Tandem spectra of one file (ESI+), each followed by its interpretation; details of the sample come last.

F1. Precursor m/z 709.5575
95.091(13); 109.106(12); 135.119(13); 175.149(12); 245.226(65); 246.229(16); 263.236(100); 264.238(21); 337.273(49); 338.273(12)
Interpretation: Ion formula probably C42H77O8+. A better scan would help confirm this. RT = 7.9 min

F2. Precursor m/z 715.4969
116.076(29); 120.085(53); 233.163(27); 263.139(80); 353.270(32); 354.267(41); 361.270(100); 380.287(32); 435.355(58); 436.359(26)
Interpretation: A weak lead: PC 30:4, C38H68NO8P, [M+NH4]+. A better scan would help confirm this. RT = 8.3 min.
Assigned peaks: 263.139 = C14H19N2O3+ | 353.270 = C21H37O4+ | 354.267 = C20H36NO4+ | 361.270 = C18H37N2O5+

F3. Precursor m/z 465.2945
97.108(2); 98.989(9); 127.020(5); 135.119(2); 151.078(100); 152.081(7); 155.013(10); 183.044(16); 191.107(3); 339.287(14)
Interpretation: Ion formula probably C28H42NaO4+. This ion alone may not settle the call. Some main peaks are unassigned, so the spectrum may be mixed. RT = 8.0 min

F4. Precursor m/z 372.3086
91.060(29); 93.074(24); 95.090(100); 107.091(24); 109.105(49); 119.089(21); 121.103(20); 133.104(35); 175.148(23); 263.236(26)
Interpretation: Composition C21H42NO4+; not identified further. Some main peaks are unassigned, so the spectrum may be mixed. RT = 7.8 min

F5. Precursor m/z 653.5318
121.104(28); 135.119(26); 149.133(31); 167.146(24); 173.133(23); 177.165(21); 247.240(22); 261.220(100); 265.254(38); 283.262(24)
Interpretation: Ion formula probably C39H73O7+. RT = 7.4 min

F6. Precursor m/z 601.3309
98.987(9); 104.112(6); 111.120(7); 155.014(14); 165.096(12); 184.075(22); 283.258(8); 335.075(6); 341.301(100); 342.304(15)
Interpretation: Ion formula probably C27H54O12P+. A better scan would help confirm this. RT = 7.5 min

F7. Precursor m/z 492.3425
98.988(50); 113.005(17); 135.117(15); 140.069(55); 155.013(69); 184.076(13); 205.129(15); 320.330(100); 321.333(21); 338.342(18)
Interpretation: Ion formula probably C25H51NO6P+. RT = 7.5 min

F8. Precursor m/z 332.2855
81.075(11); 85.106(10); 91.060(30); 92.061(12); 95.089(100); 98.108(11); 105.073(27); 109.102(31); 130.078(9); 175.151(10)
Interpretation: Ion formula probably C19H39O4+. What was isolated is the M+1 isotope of that ion. RT = 8.2 min

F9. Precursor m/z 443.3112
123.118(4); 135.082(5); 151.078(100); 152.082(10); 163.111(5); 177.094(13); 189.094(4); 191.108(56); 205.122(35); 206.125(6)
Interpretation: Ion formula probably C28H43O4+. A better scan would help confirm this. Some main peaks are unassigned, so the spectrum may be mixed. RT = 8.1 min

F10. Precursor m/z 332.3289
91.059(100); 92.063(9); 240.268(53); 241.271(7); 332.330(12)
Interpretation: Composition C23H42N+; not identified further. A better scan would help confirm this. Some main peaks are unassigned, so the spectrum may be mixed. RT = 7.7 min

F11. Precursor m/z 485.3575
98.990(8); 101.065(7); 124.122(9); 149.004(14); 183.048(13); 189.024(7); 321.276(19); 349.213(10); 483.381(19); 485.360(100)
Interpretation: Composition C29H50NaO4+; not identified further. This ion alone may not settle the call. RT = 8.3 min

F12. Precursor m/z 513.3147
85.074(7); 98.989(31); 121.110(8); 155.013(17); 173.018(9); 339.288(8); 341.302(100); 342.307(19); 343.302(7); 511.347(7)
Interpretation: Composition C24H50O9P+; not identified further. RT = 7.7 min

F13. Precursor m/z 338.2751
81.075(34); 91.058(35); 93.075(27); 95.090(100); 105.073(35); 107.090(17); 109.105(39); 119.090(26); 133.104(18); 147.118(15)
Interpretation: No formula scored well. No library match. RT = 7.8 min

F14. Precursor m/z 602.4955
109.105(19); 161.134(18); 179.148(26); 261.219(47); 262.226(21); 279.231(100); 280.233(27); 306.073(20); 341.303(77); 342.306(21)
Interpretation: Ion formula probably C34H68NO7+. A better scan would help confirm this. RT = 7.6 min

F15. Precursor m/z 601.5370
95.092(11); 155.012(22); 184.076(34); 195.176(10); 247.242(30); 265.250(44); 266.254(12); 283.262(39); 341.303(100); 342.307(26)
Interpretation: No formula scored well. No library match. RT = 7.4 min

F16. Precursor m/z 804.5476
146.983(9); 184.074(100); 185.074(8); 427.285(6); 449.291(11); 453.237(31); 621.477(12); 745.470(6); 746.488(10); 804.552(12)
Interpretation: Likely formula C46H78NO8P ([M+H]+, ion C46H79NO8P+). RT = 8.1 min.
Assigned peaks: 184.074 = C5H15NO4P+ | 804.552 = C46H79NO8P+ precursor

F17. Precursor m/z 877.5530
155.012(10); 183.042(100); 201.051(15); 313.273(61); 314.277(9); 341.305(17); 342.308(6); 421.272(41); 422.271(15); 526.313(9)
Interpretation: Ion formula probably C42H87O14P2+. This ion alone may not settle the call. RT = 7.8 min.
Assigned peaks: 183.042 = C5H12O5P+ | 313.273 = C19H37O3+ | 341.305 = C21H41O3+ | 421.272 = C21H42O6P+

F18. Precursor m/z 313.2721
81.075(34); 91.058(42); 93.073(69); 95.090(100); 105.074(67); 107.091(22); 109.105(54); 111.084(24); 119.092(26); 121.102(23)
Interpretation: Ion formula probably C19H37O3+. Some main peaks are unassigned, so the spectrum may be mixed. RT = 7.9 min

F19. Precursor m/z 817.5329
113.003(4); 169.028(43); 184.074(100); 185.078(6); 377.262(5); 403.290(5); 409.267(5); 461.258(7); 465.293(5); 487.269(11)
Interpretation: A weak lead: PC 34:5;O3, C42H74NO11P, [M+NH4]+. A better scan would help confirm this. RT = 8.2 min.
Assigned peaks: 184.074 = C5H15NO4P+

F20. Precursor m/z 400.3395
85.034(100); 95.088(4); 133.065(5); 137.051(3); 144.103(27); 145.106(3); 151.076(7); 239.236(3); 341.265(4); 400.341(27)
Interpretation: Ion formula probably C23H46NO4+. Some main peaks are unassigned, so the spectrum may be mixed. RT = 7.4 min

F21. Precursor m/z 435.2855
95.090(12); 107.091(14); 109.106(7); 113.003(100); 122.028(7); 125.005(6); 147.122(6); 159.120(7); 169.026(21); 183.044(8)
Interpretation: Ion formula probably C22H44O6P+. A better scan would help confirm this. Some main peaks are unassigned, so the spectrum may be mixed. RT = 8.1 min

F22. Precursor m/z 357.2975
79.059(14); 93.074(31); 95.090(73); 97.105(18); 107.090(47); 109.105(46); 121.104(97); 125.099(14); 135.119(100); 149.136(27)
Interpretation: Composition C21H41O4+; not identified further. Some main peaks are unassigned, so the spectrum may be mixed. RT = 8.3 min

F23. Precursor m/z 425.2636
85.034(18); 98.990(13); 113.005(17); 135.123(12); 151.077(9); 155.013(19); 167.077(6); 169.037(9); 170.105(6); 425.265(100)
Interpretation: Ion formula probably C20H42O7P+. A better scan would help confirm this. RT = 7.7 min

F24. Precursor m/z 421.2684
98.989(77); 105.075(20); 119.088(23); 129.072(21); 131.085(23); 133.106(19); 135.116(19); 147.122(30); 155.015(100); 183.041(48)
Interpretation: Small ions: 131.085 C10H11+. No formula scored well. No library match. RT = 8.0 min

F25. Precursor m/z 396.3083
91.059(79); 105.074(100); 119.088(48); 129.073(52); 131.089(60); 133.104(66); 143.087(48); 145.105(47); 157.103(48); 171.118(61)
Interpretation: Composition C23H42NO4+; not identified further. A better scan would help confirm this. Some main peaks are unassigned, so the spectrum may be mixed. RT = 7.8 min

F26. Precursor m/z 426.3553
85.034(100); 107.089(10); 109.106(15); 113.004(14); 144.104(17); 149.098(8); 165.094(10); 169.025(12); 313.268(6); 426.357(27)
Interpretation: Composition C25H48NO4+; not identified further. Some main peaks are unassigned, so the spectrum may be mixed. RT = 7.6 min

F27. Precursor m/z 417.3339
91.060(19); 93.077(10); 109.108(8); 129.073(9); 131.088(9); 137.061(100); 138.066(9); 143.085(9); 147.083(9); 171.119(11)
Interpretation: Composition C27H45O3+; not identified further. A better scan would help confirm this. Some main peaks are unassigned, so the spectrum may be mixed. RT = 7.7 min

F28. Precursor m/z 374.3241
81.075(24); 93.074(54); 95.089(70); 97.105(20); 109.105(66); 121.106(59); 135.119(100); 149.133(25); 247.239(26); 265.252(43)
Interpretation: Composition C21H44NO4+; not identified further. Some main peaks are unassigned, so the spectrum may be mixed. RT = 8.3 min

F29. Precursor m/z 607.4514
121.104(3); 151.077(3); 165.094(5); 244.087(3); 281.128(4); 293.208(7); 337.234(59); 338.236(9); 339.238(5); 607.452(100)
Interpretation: Ion formula probably C34H64NaO7+. RT = 7.6 min.
Assigned peaks: 293.208 = C16H30NaO3+ | 337.234 = C18H34NaO4+ | 607.452 = C34H64NaO7+ precursor

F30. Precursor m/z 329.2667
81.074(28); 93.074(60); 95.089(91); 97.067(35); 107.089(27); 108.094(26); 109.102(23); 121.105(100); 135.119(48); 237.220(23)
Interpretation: Composition C19H37O4+; not identified further. Some main peaks are unassigned, so the spectrum may be mixed. RT = 7.5 min

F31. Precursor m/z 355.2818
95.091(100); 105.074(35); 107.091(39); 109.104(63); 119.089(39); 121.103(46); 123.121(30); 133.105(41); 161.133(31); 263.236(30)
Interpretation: Composition C21H39O4+; not identified further. A better scan would help confirm this. Some main peaks are unassigned, so the spectrum may be mixed. RT = 7.7 min

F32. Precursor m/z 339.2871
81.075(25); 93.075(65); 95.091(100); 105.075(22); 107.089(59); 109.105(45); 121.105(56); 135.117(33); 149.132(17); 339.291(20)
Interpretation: Composition C21H39O3+; not identified further. This ion alone may not settle the call. Some main peaks are unassigned, so the spectrum may be mixed. RT = 8.3 min

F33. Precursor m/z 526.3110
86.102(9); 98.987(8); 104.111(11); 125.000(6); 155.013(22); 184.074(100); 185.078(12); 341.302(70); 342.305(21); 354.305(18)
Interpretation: A weak lead: LPS 18:0, C24H48NO9P, [M+H]+. RT = 7.8 min.
Assigned peaks: 125.000 = C2H6O4P+ | 184.074 = C5H15NO4P+

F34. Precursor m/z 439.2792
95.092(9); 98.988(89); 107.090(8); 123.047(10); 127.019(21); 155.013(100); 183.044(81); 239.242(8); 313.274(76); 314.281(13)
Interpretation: Composition C21H44O7P+; not identified further. RT = 7.8 min

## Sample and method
Organism: Mus musculus
Instrument: maXis 4G
Sample: extract: methanol-water (7:3); material: colon; treatment: taurocholic acid gavage
Data set: Bile acids gavage experiment
Accession: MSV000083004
